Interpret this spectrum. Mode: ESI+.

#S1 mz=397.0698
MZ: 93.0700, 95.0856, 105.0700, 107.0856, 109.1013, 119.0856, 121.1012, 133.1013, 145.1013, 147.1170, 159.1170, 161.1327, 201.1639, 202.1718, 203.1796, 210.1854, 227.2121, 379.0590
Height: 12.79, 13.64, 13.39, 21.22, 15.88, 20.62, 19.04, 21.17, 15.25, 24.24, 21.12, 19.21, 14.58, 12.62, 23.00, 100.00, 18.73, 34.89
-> Losses from the precursor: H2O to 379.0590. Small ions: 161.1327 C12H17+, 159.1170 C12H15+, 147.1170 C11H15+, 145.1013 C11H13+, 119.0856 C9H11+, 109.1013 C8H13+, 107.0856 C8H11+, 105.0700 C8H9+, 95.0856 C7H11+, 93.0700 C7H9+. No formula scored well. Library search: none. Retention time: 8.6 min.

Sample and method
Source given for the study: environmental samples
Acquired on: Q Exactive
Study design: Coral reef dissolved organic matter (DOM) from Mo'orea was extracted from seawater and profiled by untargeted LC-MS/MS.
Method: Q Exactive LC-MS/MS, PPL extract
Setting: coral reef, Mo'orea
Material: seawater DOM (PPL extract)
Project: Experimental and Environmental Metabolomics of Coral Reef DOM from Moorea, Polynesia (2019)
